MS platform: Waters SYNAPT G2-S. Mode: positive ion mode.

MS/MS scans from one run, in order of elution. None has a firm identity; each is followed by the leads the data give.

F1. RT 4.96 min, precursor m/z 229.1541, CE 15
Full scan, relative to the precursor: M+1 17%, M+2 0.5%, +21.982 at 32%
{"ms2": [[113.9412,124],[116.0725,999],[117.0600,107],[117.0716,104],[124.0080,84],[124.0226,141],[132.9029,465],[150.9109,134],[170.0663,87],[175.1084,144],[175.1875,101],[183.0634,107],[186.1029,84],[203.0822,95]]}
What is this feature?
Best ion formula, uncertain: C11H21N2O3+. A better scan would help confirm this. Much of the strong signal is not assigned to this ion.

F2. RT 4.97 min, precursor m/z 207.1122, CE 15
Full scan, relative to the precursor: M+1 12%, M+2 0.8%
{"ms2": [[103.0548,496,"C8H7+"],[107.0480,63],[120.0809,999,"C8H10N+ (C3H5NO2 lost)"],[132.9041,127],[149.9081,100],[161.1067,61,"C10H13N2+ (CH2O2 lost)"],[207.1123,72,"C11H15N2O2+ precursor"]]}
Which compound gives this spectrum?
Best ion formula, uncertain: C11H15N2O2+. Class: Carboxylic acids and derivatives.

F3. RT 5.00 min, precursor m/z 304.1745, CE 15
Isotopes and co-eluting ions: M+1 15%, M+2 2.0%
{"ms2": [[115.0751,146,"C6H11O2+"],[125.0603,999,"C7H9O2+"],[126.0653,70],[143.0715,206,"C7H11O3+"],[144.1022,173,"C7H14NO2+"],[227.0900,105],[304.1721,307]]}
Identity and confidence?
Best ion formula, uncertain: C14H26NO6+. This spectrum alone may not be enough to confirm it.

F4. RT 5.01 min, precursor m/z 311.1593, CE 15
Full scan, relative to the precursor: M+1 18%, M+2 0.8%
{"ms2": [[110.0705,68],[125.0478,622,"C6H7NO2+•"],[130.0869,77,"C6H12NO2+"],[139.0892,76],[140.0706,879,"C7H10NO2+"],[141.0740,202],[154.0883,108],[157.0267,69],[180.0995,153],[209.8768,284],[264.1170,82],[267.1699,220,"C14H23N2O3+ (CO2 lost)"],[269.1464,88],[311.1597,999,"C15H23N2O5+ precursor"]]}
Which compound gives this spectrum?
Likely formula C15H22N2O5 ([M+H]+, ion C15H23N2O5+). Class: Carboxylic acids and derivatives. A better scan would help confirm this.

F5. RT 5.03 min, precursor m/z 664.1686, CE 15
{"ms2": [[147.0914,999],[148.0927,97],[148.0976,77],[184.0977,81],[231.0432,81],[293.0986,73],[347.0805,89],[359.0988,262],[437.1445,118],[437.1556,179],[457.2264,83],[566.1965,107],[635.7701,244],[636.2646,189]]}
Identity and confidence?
Small ions: 147.0914 C9H11N2+. No confident formula. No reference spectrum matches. The spectrum may be mixed.

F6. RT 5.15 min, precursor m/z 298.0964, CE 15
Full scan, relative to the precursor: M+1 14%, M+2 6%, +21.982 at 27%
{"ms2": [[119.0355,126,"C5H3N4+"],[136.0621,999,"C5H6N5+ protonated adenine"],[137.0646,47]]}
What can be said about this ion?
Likely 5'-methylthioadenosine, CSCC1OC(n2cnc3c(N)ncnc32)C(O)C1O (C11H15N5O3S, [M+H]+).
Candidates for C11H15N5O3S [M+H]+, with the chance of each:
  0.73 5'-methylthioadenosine, CSCC1OC(n2cnc3c(N)ncnc32)C(O)C1O
  0.27 something else

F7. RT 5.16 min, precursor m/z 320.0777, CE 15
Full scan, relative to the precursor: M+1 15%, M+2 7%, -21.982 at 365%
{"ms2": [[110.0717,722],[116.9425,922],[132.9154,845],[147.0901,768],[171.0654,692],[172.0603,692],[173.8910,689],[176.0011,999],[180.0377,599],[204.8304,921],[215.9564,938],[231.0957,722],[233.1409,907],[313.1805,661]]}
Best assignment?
Composition C11H15N5NaO3S+; not identified further. Another ion of the same compound would help confirm this. Much of the strong signal is not assigned to this ion.

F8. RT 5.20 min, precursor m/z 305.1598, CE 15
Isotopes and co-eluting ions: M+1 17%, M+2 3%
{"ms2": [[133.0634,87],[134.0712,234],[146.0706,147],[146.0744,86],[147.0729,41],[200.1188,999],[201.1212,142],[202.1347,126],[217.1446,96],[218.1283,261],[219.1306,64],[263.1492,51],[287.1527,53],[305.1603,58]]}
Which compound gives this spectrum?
Ranked ion formulas (unconfirmed): C15H21N4O3+ (score 0.77, explains 60%). Top candidate: [M+H]+ of C15H20N4O3. If C15H21N4O3+: fragment formulas: 218.1283 C12H16N3O+, 217.1446 C12H17N4+, 202.1347 C12H16N3+, 200.1188 C12H14N3+, 134.0712 C7H8N3+. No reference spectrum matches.

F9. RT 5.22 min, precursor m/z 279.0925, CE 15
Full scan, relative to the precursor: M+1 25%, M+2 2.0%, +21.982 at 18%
{"ms2": [[120.0798,50],[129.0649,41],[171.0354,118],[173.0516,159],[201.0461,999,"C12H10OP+ (C6H6 lost)"],[202.0502,200],[219.0521,46],[232.7556,50],[279.0919,448,"C18H16OP+ precursor"]]}
What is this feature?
[M+H]+ of C18H15OP; best candidate, uncertain: Triphenylphosphine oxide, O=P(c1ccccc1)(c1ccccc1)c1ccccc1. Class: Benzene and substituted derivatives. A better scan would help confirm this.
Candidates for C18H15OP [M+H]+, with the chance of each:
  0.70 Triphenylphosphine oxide, O=P(c1ccccc1)(c1ccccc1)c1ccccc1
  0.30 something else

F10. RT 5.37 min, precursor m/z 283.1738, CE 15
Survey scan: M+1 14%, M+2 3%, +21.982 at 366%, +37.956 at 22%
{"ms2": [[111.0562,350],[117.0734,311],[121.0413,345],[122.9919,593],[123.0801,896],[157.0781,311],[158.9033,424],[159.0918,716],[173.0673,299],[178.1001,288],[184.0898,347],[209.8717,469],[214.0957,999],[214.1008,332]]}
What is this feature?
No confident formula. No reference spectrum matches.

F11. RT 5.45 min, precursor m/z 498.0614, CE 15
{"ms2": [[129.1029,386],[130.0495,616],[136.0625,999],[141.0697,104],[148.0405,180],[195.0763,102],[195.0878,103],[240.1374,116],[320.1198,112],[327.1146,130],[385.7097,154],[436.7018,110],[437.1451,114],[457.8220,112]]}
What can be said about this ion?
Small ions: 141.0697 C11H9+, 130.0495 C5H8NO3+, 129.1029 C6H13N2O+. Ranked ion formulas (unconfirmed): C15H18N5NaO11P+ (score 0.16, explains 71%). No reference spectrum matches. The spectrum may be mixed.

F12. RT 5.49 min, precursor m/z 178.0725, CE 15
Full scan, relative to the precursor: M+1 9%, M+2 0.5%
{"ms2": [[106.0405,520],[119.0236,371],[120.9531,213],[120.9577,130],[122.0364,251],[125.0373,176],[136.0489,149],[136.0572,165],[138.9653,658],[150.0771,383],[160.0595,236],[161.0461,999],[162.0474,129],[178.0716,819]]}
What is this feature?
Best ion formula, uncertain: C7H8N5O+. A better scan would help confirm this.

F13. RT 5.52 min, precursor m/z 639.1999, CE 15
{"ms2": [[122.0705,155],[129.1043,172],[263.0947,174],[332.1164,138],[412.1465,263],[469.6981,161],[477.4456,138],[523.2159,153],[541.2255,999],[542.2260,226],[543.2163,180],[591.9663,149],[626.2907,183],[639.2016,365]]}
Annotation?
Losses from the precursor: H3PO4 to 541.2255. No confident formula. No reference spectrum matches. The spectrum may be mixed.

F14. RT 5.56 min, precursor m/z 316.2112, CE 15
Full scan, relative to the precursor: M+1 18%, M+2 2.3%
{"ms2": [[102.0909,132,"C5H12NO+"],[115.0401,170,"C5H7O3+"],[159.0650,652,"C7H11O4+"],[160.0728,47],[176.0911,92],[216.1227,999,"C10H18NO4+"],[217.1296,96],[316.2108,336,"C16H30NO5+ precursor"]]}
What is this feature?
[M+H]+ of C16H29NO5; a weak lead is COC(=O)CCC(=O)OCCN1C(C)(C)CC(O)CC1(C)C or something close to it.
Candidates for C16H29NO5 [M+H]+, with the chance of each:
  0.49 COC(=O)CCC(=O)OCCN1C(C)(C)CC(O)CC1(C)C
  0.06 C=C(CC(=O)OC)OOCCN1C(C)(C)CC(O)CC1(C)C
  0.03 COC(=O)CCC(=O)OCCN1C(C)(C)CCC(O)C1(C)C
  0.42 something else

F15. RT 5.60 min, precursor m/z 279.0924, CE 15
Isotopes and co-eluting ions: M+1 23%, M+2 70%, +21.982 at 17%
{"ms2": [[129.0701,62],[154.0791,56],[171.0342,157],[173.0503,118],[180.9199,61],[198.9307,90],[201.0464,999,"C12H10OP+ (C6H6 lost)"],[202.0458,65],[202.0509,116],[279.0927,303,"C18H16OP+ precursor"]]}
What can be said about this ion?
[M+H]+ of C18H15OP; best candidate, uncertain: Triphenylphosphine oxide, O=P(c1ccccc1)(c1ccccc1)c1ccccc1. Class: Benzene and substituted derivatives. A better scan would help confirm this.
Candidates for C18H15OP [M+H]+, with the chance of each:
  0.70 Triphenylphosphine oxide, O=P(c1ccccc1)(c1ccccc1)c1ccccc1
  0.30 something else

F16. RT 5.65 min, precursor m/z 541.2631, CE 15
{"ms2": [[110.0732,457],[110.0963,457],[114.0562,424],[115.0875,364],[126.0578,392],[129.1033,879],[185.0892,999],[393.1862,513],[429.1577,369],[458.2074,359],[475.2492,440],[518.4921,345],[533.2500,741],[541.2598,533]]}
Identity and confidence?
Small ions: 129.1033 C6H13N2O+, 115.0875 C5H11N2O+, 110.0963 C7H12N+. No confident formula. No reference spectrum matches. The spectrum may be mixed.

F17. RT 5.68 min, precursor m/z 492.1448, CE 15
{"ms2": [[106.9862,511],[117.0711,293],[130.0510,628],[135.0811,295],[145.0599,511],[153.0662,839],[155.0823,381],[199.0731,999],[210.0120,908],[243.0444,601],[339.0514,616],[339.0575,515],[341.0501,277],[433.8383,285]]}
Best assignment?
Small ions: 153.0662 C7H9N2O2+, 135.0811 C9H11O+, 130.0510 C5H8NO3+. No confident formula. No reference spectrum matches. The spectrum may be mixed.

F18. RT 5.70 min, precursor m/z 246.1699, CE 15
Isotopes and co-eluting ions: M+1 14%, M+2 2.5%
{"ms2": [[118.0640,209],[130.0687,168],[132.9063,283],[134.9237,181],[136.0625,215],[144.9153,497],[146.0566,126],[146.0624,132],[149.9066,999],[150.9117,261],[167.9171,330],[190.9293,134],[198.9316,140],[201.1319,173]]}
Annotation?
Best ion formula, uncertain: C12H24NO4+. A better scan would help confirm this. Much of the strong signal is not assigned to this ion.

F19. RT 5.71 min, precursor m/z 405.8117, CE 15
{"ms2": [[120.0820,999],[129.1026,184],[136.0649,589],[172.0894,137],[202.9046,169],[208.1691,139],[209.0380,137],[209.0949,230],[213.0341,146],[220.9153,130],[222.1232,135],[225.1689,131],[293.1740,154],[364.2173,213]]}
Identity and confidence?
Small ions: 129.1026 C6H13N2O+. No confident formula. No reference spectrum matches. The spectrum may be mixed.

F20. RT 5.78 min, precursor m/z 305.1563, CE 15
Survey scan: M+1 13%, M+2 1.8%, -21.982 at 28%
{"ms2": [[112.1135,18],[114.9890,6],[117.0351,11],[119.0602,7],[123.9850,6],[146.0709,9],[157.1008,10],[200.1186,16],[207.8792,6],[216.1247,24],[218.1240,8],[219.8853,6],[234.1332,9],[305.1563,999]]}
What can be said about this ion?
Small ions: 157.1008 C12H13+, 119.0602 C7H7N2+. No confident formula. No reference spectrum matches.

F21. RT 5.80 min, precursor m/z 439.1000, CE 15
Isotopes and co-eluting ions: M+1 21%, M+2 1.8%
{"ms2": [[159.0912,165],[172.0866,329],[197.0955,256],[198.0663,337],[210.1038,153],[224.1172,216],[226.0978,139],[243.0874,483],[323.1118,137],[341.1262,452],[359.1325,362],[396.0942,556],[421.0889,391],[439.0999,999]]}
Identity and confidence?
Likely formula C17H19N4O8P ([M+H]+, ion C17H20N4O8P+).

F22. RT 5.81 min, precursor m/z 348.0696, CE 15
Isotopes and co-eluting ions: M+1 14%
{"ms2": [[119.0356,70,"C5H3N4+"],[136.0621,999,"C5H6N5+"],[137.0655,85]]}
Which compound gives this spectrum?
[M+H]+ of C10H14N5O7P; probably adenosine 5'-monophosphate, Nc1ncnc2c1ncn2C1OC(COP(=O)(O)O)C(O)C1O or a near isomer.
Candidates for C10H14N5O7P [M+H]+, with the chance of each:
  0.29 adenosine 5'-monophosphate, Nc1ncnc2c1ncn2C1OC(COP(=O)(O)O)C(O)C1O
  0.05 3'-AMP, Nc1ncnc2c1ncn2C1OC(CO)C(OP(=O)(O)O)C1O
  0.04 2'-Adenylic acid, Nc1ncnc2c1ncn2C1OC(CO)C(O)C1OP(=O)(O)O
  0.62 something else

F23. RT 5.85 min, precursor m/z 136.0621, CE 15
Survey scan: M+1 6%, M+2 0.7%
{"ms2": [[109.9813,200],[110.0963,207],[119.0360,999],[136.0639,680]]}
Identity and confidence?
Composition C3H11N3OP+; not identified further. May be an in-source fragment.

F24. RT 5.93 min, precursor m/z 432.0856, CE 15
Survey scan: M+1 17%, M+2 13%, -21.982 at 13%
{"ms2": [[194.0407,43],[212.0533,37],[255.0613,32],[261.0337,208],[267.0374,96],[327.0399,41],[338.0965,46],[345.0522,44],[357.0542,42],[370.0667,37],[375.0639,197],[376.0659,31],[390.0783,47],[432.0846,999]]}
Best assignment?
Losses from the precursor: C2H2O to 390.0783. No confident formula. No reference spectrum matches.

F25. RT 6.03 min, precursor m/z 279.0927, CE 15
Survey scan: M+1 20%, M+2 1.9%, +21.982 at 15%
{"ms2": [[171.0372,113],[173.0473,46],[173.0538,48],[201.0463,999,"C12H10OP+ (C6H6 lost)"],[202.0472,97],[202.0533,70],[279.0923,381,"C18H16OP+ precursor"]]}
Annotation?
[M+H]+ of C18H15OP; best candidate, uncertain: Triphenylphosphine oxide, O=P(c1ccccc1)(c1ccccc1)c1ccccc1. Class: Benzene and substituted derivatives. A better scan would help confirm this.
Candidates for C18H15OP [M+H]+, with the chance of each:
  0.54 Triphenylphosphine oxide, O=P(c1ccccc1)(c1ccccc1)c1ccccc1
  0.46 something else

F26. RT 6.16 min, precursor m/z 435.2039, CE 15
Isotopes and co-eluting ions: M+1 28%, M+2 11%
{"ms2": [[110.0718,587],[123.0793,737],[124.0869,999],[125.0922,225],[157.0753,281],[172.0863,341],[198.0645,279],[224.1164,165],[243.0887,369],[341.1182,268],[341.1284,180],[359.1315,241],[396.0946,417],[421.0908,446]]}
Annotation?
Small ions: 124.0869 C6H10N3+. No confident formula. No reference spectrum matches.

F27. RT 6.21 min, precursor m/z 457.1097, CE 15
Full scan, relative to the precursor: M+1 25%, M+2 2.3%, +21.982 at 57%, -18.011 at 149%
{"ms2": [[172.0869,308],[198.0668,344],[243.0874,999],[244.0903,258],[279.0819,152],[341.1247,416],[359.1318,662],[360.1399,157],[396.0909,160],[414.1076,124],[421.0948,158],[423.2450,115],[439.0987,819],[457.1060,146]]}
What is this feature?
Likely flavin mononucleotide, Cc1cc2nc3c(O)nc(=O)nc-3n(CC(O)C(O)C(O)COP(=O)(O)O)c2cc1C (C17H21N4O9P, [M+H]+).

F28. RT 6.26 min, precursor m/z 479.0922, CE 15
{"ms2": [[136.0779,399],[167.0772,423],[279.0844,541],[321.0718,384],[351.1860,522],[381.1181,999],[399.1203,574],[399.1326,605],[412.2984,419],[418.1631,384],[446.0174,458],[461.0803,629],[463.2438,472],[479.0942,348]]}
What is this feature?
Best ion formula, uncertain: C17H21N4NaO9P+. A better scan would help confirm this. The spectrum may be mixed.

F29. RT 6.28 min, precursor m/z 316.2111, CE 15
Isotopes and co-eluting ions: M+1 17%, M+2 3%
{"ms2": [[102.0919,999,"C5H12NO+"],[111.8539,68],[119.0453,43],[123.1166,180,"C9H15+"],[128.1069,225,"C7H14NO+"],[135.8977,49],[141.0743,46],[144.0674,126],[155.0830,77],[167.1601,54],[211.8882,44],[239.1290,74,"C13H19O4+ (C3H11NO lost)"],[314.1603,51],[316.2106,144,"C16H30NO5+ precursor"]]}
Identity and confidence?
Likely formula C16H29NO5 ([M+H]+, ion C16H30NO5+). A better scan would help confirm this.
Candidates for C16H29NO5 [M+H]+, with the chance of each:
  0.09 COC(=O)CCC(=O)OCCN1C(C)(C)CC(O)CC1(C)C
  0.03 CC1(C)CC(OC(=O)CCCC(=O)O)CC(C)(C)N1CCO (in silico)
  0.88 something else
